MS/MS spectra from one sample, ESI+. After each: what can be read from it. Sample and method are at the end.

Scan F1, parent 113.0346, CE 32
(67.0545,3); (68.0497,3); (69.0450,6) = C3H5N2+ loss of CO2; (69.0701,2); (70.0289,20) = C3H4NO+ loss of HNCO; (71.0495,2); (82.0293,5); (84.0807,2); (85.0757,3); (86.0604,2); (86.0712,2); (95.0242,4) = C4H3N2O+ loss of H2O; (95.0484,2); (95.0610,2); (96.0080,14) = C4H2NO2+ loss of NH3; (96.0437,2); (99.0027,2); (113.0352,100) = C4H5N2O2+ precursor
ID: Tentatively Uracil, O=c1cc[nH]c(=O)[nH]1 (C4H4N2O2, [M+H]+). The spectrum may be mixed. It comes off at 11.1 min.
Chance of each structure for C4H4N2O2 [M+H]+: Uracil, O=c1cc[nH]c(=O)[nH]1 (0.64); other (0.36)

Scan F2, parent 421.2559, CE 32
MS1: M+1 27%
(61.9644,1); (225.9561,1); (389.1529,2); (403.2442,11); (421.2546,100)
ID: Tentative composition C22H38NaO6+. This scan alone may not settle the call. It comes off at 11.1 min.

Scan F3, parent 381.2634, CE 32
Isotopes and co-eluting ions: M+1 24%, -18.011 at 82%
(81.0698,90) = C6H9+; (99.0800,98) = C6H11O+; (327.2327,68) = C22H31O2+ loss of 3 H2O; (345.2410,100); (349.2020,79)
ID: The ion is C22H37O5+. It comes off at 11.1 min.

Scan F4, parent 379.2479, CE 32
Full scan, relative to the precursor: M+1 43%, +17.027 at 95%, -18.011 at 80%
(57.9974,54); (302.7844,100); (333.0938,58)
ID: The ion is C22H35O5+. This scan alone may not settle the call. Some main peaks are unassigned, so the spectrum may be mixed. It comes off at 11.1 min.

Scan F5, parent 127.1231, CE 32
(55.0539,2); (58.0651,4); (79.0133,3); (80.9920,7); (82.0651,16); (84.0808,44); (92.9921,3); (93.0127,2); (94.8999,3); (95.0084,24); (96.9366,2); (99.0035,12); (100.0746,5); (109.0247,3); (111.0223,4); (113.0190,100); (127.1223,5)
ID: Fragments with one fitting formula: 84.0808 C5H10N+, 82.0651 C5H8N+. Often a marker: 84.0808 (lysine or pipecolate immonium); isomers are possible. No confident formula. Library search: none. The spectrum may be mixed. It comes off at 11.1 min.

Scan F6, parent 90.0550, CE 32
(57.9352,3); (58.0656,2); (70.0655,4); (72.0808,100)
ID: Tentative composition C3H8NO2+. Some main peaks are unassigned, so the spectrum may be mixed. The spectrum may be mixed. It comes off at 11.1 min.

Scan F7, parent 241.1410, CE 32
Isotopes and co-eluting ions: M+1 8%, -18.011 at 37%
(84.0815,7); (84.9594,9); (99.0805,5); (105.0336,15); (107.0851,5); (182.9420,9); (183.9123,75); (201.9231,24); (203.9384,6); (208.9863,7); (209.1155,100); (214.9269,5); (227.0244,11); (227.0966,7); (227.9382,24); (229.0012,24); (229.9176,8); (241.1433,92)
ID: Mass differences fit CH4O to 209.1155. Fragments with one fitting formula: 99.0805 C6H11O+. No confident formula. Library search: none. It comes off at 11.1 min.

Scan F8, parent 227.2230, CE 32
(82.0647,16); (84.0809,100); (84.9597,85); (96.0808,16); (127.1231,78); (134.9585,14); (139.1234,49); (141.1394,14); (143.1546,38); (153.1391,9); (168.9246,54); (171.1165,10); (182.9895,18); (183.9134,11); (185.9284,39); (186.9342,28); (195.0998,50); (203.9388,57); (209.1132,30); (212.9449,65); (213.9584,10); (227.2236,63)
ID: Tentative composition C12H27N4+. Some main peaks are unassigned, so the spectrum may be mixed. The spectrum may be mixed. It comes off at 11.1 min.

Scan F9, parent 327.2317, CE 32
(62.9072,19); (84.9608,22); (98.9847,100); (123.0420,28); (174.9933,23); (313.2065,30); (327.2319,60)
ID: The ion is C22H31O2+. This scan alone may not settle the call. Some main peaks are unassigned, so the spectrum may be mixed. The spectrum may be mixed. It comes off at 11.1 min.

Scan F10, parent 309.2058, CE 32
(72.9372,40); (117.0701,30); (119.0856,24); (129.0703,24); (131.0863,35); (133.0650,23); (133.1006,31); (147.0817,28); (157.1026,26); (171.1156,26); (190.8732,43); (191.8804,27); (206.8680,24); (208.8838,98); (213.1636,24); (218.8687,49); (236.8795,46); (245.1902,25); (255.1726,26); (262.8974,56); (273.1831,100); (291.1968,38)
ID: Fragments with one fitting formula: 131.0863 C10H11+, 119.0856 C9H11+, 117.0701 C9H9+. No confident formula. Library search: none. The spectrum may be mixed. It comes off at 11.1 min.

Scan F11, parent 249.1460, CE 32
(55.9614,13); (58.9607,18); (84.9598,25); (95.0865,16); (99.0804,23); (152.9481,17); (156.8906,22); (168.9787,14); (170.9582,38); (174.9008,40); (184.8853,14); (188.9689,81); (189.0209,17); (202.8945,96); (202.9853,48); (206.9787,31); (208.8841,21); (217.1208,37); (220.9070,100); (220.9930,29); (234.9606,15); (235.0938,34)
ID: Reads as inorganic or metal-containing ion. The spectrum may be mixed. It comes off at 11.1 min.

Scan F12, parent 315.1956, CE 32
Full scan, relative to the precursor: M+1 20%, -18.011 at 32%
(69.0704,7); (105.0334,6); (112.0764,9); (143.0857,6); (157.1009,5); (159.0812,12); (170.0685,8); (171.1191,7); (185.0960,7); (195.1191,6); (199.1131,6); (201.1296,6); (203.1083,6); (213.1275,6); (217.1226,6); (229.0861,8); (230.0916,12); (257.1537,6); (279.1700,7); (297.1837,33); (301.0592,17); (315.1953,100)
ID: The ion is C20H27O3+. It comes off at 11.1 min.

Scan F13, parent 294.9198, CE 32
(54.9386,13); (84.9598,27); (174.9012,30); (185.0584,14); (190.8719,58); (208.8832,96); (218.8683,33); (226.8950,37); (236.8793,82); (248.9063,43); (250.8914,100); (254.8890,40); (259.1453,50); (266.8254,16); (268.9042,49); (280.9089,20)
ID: Reads as inorganic or metal-containing ion. The spectrum may be mixed. It comes off at 11.1 min.

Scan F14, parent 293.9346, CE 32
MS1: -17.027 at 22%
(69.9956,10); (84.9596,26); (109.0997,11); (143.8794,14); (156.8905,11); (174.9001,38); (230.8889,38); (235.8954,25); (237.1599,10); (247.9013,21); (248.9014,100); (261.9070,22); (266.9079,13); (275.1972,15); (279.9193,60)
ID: Reads as inorganic or metal-containing ion. It comes off at 11.1 min.

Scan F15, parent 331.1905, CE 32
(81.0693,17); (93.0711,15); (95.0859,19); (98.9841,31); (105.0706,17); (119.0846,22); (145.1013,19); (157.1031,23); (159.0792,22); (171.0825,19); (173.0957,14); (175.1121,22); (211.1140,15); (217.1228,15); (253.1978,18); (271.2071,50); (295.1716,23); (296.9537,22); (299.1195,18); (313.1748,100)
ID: Tentative composition C20H27O4+. The spectrum may be mixed. It comes off at 11.1 min.

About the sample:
Source: Homo sapiens
Instrument: Thermo Q Exactive HF-X Orbitrap
Clinical group: low semen quality
Birth outcome: Live birth
Material: seminal plasma
Run details: chromatography: Reversed phase; Acquity UPLC HSS T3 C18 (100 x 2.1mm, 1.8um); seminal quality: LSQ
Study: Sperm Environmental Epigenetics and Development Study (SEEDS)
